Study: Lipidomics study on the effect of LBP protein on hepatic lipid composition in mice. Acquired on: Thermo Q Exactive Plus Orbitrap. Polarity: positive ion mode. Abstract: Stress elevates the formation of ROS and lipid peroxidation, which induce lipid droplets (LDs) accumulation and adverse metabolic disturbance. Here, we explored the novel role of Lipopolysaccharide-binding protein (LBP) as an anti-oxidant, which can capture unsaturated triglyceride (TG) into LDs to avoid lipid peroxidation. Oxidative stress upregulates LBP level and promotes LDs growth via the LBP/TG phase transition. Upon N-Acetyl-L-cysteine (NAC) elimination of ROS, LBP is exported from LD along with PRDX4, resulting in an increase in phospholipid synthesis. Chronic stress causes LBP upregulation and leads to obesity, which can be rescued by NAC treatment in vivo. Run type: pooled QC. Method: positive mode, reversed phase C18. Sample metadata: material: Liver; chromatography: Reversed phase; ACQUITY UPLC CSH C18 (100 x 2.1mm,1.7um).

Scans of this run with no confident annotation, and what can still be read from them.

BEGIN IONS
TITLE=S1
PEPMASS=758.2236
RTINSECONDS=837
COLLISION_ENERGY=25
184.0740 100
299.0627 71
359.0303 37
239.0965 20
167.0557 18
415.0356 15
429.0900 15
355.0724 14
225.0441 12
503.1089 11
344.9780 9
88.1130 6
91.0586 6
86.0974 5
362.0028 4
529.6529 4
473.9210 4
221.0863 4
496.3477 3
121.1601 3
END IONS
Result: Reads as siloxane background ion. (p = 0.95)

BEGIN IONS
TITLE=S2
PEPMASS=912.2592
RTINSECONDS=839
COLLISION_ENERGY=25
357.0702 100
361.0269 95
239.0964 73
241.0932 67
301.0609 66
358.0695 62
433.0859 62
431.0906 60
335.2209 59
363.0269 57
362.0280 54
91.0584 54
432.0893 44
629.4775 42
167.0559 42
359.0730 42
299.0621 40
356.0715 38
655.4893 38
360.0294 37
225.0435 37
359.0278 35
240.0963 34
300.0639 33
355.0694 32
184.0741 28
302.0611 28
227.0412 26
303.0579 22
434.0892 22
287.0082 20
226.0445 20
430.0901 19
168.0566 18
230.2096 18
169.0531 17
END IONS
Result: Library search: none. No formula scored well.

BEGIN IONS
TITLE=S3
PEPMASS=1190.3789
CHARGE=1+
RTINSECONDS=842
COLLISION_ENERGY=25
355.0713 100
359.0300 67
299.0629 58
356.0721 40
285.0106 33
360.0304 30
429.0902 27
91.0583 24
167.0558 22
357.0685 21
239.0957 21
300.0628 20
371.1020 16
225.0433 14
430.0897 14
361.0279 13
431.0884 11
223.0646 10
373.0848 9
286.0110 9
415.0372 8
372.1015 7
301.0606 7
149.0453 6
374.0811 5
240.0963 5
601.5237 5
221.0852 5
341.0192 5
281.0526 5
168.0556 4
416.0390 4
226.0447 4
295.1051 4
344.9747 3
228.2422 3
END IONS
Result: Reads as siloxane background ion. (p = 0.95)

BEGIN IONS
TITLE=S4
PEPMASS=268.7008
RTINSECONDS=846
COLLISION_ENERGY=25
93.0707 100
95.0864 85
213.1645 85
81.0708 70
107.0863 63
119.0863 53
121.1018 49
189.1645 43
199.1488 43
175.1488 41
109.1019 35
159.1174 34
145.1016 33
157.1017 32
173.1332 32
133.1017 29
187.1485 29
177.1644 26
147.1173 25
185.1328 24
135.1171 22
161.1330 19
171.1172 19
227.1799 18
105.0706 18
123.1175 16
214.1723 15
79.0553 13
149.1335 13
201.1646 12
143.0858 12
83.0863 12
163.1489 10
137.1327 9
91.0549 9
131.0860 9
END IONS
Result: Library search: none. No formula scored well. The spectrum may be mixed.

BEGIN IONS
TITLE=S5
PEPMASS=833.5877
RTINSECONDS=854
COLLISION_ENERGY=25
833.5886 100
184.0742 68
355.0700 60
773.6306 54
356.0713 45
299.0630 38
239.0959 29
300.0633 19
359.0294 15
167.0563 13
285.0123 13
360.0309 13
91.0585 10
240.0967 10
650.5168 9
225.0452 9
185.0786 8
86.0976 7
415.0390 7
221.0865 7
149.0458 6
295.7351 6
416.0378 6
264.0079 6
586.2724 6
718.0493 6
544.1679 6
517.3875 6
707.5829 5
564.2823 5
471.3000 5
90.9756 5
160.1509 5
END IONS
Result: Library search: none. No formula scored well. Fragments with one fitting formula: 149.0458 C5H9O5+, 86.0976 C5H12N+.

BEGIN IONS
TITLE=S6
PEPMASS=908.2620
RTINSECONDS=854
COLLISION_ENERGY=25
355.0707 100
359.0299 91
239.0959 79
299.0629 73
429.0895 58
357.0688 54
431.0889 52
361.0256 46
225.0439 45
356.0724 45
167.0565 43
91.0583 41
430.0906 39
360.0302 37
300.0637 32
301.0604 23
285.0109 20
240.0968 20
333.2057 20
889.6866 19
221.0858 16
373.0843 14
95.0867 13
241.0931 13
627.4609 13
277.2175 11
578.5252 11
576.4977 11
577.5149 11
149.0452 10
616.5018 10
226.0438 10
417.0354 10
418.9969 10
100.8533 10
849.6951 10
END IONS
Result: Reads as siloxane background ion. (p = 0.95)

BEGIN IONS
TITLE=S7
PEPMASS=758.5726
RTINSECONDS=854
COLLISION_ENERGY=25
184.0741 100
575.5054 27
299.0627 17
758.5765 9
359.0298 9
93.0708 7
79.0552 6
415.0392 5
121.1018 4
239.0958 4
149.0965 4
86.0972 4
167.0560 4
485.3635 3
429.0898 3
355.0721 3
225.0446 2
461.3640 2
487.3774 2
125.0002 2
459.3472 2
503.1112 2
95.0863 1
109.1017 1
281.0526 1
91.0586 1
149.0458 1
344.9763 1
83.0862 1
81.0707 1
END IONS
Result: Ion C42H81NO8P+, likely [M+H]+ of C42H80NO8P; structure open. Likely class: Glycerophospholipids. (p = 0.87) The spectrum may be mixed.
Fragment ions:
  79.0552 = C6H7+
  93.0708 = C7H9+
  121.1018 = C9H13+
  149.0965 = C10H13O+
  184.0741 = C5H15NO4P+
  575.5054 = C37H67O4+
  758.5765 = C42H81NO8P+ (precursor)

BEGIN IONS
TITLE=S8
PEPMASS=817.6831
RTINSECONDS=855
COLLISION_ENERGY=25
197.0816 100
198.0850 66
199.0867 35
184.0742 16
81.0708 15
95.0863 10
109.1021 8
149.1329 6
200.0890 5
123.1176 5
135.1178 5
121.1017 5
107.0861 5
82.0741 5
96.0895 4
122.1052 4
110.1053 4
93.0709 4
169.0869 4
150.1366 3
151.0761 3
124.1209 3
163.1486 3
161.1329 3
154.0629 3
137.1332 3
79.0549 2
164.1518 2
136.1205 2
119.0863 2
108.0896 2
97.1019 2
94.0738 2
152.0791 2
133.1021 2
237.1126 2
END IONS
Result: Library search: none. No formula scored well. Fragments with one fitting formula: 135.1178 C10H15+, 123.1176 C9H15+, 121.1017 C9H13+, 109.1021 C8H13+, 95.0863 C7H11+, 81.0708 C6H9+. The spectrum may be mixed.

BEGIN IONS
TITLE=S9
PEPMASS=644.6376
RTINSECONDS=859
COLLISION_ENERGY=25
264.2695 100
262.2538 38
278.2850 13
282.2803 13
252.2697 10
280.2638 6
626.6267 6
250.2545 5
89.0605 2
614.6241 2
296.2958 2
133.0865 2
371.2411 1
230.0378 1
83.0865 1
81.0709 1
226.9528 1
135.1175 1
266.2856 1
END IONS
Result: Ion formula C43H82NO2+; adduct and structure open.

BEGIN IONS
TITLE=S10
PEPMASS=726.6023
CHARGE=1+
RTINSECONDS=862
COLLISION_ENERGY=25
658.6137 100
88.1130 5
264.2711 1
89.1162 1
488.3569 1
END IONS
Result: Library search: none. Formula candidates: C41H80N3O7+ (score 0.12, explains 86%). Fragments with one fitting formula: 88.1130 C5H14N+.

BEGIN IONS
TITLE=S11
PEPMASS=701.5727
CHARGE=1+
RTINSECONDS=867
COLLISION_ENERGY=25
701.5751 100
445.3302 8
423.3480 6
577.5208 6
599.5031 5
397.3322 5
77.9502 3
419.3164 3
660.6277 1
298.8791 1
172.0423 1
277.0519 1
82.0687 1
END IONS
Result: Ion formula C42H78NaO6+; adduct and structure open. Likely class: Glycerolipids. This ion alone may not settle the call. (p = 0.96).
Fragment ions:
  397.3322 = C22H46NaO4+
  419.3164 = C24H44NaO4+
  423.3480 = C24H48NaO4+
  577.5208 = C35H70NaO4+
  599.5031 = C37H68NaO4+
  701.5751 = C42H78NaO6+ (precursor)

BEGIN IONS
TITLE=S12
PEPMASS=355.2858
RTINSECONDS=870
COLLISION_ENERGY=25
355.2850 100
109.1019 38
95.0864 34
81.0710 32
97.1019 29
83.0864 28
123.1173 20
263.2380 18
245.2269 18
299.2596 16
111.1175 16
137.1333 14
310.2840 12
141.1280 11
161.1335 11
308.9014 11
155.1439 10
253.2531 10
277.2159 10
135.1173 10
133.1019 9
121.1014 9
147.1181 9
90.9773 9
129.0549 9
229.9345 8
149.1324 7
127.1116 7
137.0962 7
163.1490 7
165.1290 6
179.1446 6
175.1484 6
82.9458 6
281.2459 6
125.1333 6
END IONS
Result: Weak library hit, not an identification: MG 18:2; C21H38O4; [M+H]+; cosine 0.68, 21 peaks. Formula candidates: C21H39O4+ (score 0.88, explains 79%). Top candidate: [M+H]+ of C21H38O4. Under C21H39O4+: assigned ions: 299.2596 C18H35O3+, 263.2380 C18H31O+, 179.1446 C12H19O+, 165.1290 C11H17O+, 163.1490 C12H19+, 161.1335 C12H17+, 155.1439 C10H19O+, 147.1181 C11H15+, 141.1280 C9H17O+, 137.1333 C10H17+, 137.0962 C9H13O+, 135.1173 C10H15+, 133.1019 C10H13+, 129.0549 C6H9O3+, 125.1333 C9H17+, 123.1173 C9H15+, 121.1014 C9H13+, 111.1175 C8H15+, 109.1019 C8H13+, 97.1019 C7H13+, 95.0864 C7H11+, 83.0864 C6H11+, 81.0710 C6H9+.

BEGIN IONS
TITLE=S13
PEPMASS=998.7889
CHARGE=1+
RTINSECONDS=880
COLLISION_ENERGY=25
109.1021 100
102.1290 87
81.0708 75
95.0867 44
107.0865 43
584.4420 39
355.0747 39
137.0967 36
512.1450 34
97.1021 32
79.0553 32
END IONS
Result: Ion formula probably C57H108NO12+. (p = 0.56).
Fragment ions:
  79.0553 = C6H7+
  81.0708 = C6H9+
  95.0867 = C7H11+
  97.1021 = C7H13+
  107.0865 = C8H11+
  109.1021 = C8H13+
  137.0967 = C9H13O+
  584.4420 = C29H62NO10+

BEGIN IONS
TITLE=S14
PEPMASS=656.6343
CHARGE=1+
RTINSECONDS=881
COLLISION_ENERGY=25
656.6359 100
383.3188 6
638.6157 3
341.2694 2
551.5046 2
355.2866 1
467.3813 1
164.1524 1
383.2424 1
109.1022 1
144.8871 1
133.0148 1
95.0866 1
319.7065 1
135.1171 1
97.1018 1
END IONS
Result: Ion formula C42H83NNaO2+; adduct and structure open. This ion alone may not settle the call.

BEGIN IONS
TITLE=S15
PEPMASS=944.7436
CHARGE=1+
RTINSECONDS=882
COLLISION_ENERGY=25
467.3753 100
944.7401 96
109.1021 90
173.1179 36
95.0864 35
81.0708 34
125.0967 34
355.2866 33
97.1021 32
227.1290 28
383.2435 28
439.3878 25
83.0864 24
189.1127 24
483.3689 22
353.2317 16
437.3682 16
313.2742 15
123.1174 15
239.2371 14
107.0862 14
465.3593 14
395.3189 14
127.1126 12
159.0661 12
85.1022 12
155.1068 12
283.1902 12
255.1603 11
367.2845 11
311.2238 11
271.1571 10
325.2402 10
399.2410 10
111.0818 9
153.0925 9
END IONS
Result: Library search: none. No formula scored well. Fragments with one fitting formula: 153.0925 C9H13O2+, 127.1126 C8H15O+, 123.1174 C9H15+, 111.0818 C7H11O+, 109.1021 C8H13+, 107.0862 C8H11+, 97.1021 C7H13+, 95.0864 C7H11+, 85.1022 C6H13+, 83.0864 C6H11+, 81.0708 C6H9+.

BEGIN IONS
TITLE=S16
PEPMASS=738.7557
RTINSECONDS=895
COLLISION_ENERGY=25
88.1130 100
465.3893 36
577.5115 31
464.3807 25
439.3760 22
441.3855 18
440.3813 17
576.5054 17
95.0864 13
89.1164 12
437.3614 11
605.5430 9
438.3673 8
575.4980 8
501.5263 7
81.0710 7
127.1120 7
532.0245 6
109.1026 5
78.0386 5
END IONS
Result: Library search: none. No formula scored well. Fragments with one fitting formula: 109.1026 C8H13+, 95.0864 C7H11+, 88.1130 C5H14N+, 81.0710 C6H9+.
